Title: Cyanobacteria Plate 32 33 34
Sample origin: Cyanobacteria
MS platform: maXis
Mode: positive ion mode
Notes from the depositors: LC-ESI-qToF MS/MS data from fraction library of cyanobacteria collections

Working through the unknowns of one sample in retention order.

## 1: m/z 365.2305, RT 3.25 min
strong (>30%): 347.2212 [C21H31O4+]
medium (5-30%): 348.2249 333.2087 317.1953 316.2006 315.1946 [C20H27O3+] 301.1801 [C19H25O3+] 297.1862 [C20H25O2+] 283.1686 [C19H23O2+] 237.1690 [C11H25O5+] 233.1109 223.1312 [C13H19O3+] 221.1169 [C13H17O3+] 209.1163 [C12H17O3+] 193.1218 [C12H17O2+] 193.0826 189.0899 [C12H13O2+] 179.1438 [C12H19O+] 176.0788 169.0865 [C9H13O3+] 161.1347 161.0946 155.0706 [C8H11O3+] 153.0534 148.1206 147.1152 145.0990 139.0744 [C8H11O2+] 139.0350 133.1031 125.0586 [C7H9O2+] 119.0877 111.0435 [C6H7O2+] 108.0889 105.0703 [C8H9+] 93.0736
Which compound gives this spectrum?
Best ion formula, uncertain: C21H33O5+. Another ion of the same compound would help confirm this. Confidence 0.87.

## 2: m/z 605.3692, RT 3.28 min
strong (>30%): 241.1904 [C13H25N2O2+] 100.1123 [C6H14N+]
medium (5-30%): 605.3669 [C35H49N4O5+ precursor] 387.2130 242.1935 101.1157
weak (<5%): 365.1903
Best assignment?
[M+H]+ of C35H48N4O5; probably Belamide A, COC1=CC(=O)N(C(=O)C(Cc2ccccc2)N(C)C(=O)C(C(C)C)N(C)C(=O)C(C(C)C)N(C)C)C1Cc1ccccc1 or a near isomer. Confidence 0.74.
Possible structures for C35H48N4O5 [M+H]+ (probability): Belamide A, COC1=CC(=O)N(C(=O)C(Cc2ccccc2)N(C)C(=O)C(C(C)C)N(C)C(=O)C(C(C)C)N(C)C)C1Cc1ccccc1 (0.74); other (0.26)

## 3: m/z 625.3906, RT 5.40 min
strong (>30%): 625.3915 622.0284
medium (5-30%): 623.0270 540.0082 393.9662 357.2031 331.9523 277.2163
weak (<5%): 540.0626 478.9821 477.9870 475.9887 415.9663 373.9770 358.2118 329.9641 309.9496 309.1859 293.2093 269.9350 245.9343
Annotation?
Best ion formula, uncertain: C34H57O10+. This spectrum alone may not be enough to confirm it. Much of the strong signal is not assigned to this ion.

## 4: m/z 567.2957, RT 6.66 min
strong (>30%): 567.2952 [C34H39N4O4+ precursor]
medium (5-30%): 494.2692 [C33H36NO3+] 480.2505 [C32H34NO3+] 479.2441 [C30H31N4O2+] 465.2248 422.2402 421.2390 [C28H29N4+] 215.1048 [C12H13N3O+•] 109.1008 [C8H13+]
weak (<5%): 538.2598 [C32H34N4O4+•] 495.2751 407.2256 [C27H27N4+] 263.1746 [C15H23N2O2+] 175.1091 157.0952 135.0784 [C7H9N3+•]
Best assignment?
Likely formula C34H38N4O4 ([M+H]+, ion C34H39N4O4+). Confidence 0.82.

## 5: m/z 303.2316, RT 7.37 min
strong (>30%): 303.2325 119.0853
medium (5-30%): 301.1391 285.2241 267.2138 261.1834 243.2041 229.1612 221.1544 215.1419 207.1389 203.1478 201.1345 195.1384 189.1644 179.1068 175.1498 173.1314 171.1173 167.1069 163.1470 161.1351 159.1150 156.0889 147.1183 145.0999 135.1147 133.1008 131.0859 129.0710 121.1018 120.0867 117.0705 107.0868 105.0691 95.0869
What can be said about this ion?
Composition C20H31O2+; not identified further.

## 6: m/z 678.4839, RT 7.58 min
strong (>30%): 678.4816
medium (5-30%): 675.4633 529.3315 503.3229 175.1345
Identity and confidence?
Best ion formula, uncertain: C37H70NNaO6P+. This scan alone may not settle the call.

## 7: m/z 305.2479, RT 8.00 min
strong (>30%): 305.2487 [C20H33O2+ precursor] 287.2351 [C20H31O+]
medium (5-30%): 259.2050 [C18H27O+] 235.1693 [C15H23O2+] 223.1698 [C14H23O2+] 221.1535 [C14H21O2+] 203.1406 199.1518 193.1231 [C12H17O2+] 191.1787 [C14H23+] 175.1471 [C13H19+] 175.1125 [C12H15O+] 171.1136 167.1046 163.1480 [C12H19+] 162.1366 161.1306 161.0958 [C11H13O+] 151.1486 [C11H19+] 149.1350 147.1180 147.0785 145.1016 [C11H13+] 143.0848 [C11H11+] 137.1353 135.1169 [C10H15+] 134.1026 133.1010 [C10H13+] 133.0666 131.0862 [C10H11+] 129.0723 128.0643 121.1008 [C9H13+] 117.0710 109.0978 105.0716
What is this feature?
Tentatively the lipid FA 20:4 (C20H32O2, [M+H]+). Confidence 0.63.

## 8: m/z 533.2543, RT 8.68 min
strong (>30%): 533.2546 [C33H33N4O3+ precursor] 515.2426 [C33H31N4O2+]
medium (5-30%): 518.2286 [C32H30N4O3+•] 516.2467 501.2267 [C32H29N4O2+] 500.2162 487.2452 486.2055 471.2564 [C32H31N4+]
weak (<5%): 530.5074 519.2386 [C32H31N4O3+] 517.2503 506.2689 505.2595 [C32H33N4O2+] 503.2331 488.2392 487.2085 485.1961 [C31H25N4O2+] 477.2246 476.2513 474.2440 473.2396 472.2195 471.1881 463.2534 461.2412 456.2299 446.2465 442.2151 433.2441 427.1878 422.8425 251.1525 [C17H19N2+]
Which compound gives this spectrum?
Best ion formula, uncertain: C33H33N4O3+. Confidence 0.60.

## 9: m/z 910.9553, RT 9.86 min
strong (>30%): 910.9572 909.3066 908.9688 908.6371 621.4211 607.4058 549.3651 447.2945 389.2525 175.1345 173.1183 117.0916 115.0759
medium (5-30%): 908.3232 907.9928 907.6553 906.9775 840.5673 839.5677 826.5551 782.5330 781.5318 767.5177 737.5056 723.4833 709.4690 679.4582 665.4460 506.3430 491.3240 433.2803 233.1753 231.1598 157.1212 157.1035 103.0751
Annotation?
Fragments with one fitting formula: 117.0916 C6H13O2+, 115.0759 C6H11O2+.

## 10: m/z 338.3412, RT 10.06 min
strong (>30%): 338.3415 [C22H44NO+ precursor]
medium (5-30%): 322.3181 321.3151 [C22H41O+] 303.3058 [C22H39+] 268.2612 170.1530 [C10H20NO+] 163.1502 135.1160 [C10H15+]
weak (<5%): 304.3098 283.2880 247.2413 240.2314 [C15H30NO+] 237.2218 [C16H29O+] 226.2167 [C14H28NO+] 191.1807 184.1693 [C11H22NO+] 179.2028 177.1620 156.1380 [C9H18NO+] 149.1314 [C11H17+] 121.1020 [C9H13+] 114.0931 107.0845 [C8H11+] 97.0640 [C6H9O+]
Identity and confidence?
Likely the lipid FA 22:1 amide (C22H43NO, [M+H]+). Confidence 0.71.

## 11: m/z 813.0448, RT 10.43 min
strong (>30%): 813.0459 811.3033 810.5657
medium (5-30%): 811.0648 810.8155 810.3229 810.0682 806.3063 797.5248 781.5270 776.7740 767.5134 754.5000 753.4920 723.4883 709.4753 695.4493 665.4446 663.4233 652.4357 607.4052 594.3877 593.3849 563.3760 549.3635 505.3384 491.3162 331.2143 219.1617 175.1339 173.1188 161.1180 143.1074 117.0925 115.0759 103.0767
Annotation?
Fragments with one fitting formula: 143.1074 C8H15O2+, 115.0759 C6H11O2+.

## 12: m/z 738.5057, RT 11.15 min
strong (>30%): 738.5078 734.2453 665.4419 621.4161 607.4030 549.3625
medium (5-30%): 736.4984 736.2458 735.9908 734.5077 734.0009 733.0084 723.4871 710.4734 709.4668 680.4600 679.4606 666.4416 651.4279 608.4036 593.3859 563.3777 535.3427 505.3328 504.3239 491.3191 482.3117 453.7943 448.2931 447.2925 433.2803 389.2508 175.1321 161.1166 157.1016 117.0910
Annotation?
Losses from the precursor: C2H4 to 710.4734. Fragments with one fitting formula: 157.1016 C12H13+.

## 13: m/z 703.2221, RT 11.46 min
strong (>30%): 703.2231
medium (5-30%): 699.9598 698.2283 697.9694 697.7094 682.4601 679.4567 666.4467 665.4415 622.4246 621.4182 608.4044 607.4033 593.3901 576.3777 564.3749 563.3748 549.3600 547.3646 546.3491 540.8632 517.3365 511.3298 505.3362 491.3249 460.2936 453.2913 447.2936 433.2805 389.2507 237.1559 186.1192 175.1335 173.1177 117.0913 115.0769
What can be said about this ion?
Best ion formula, uncertain: C32H40NaO16+. This scan alone may not settle the call.
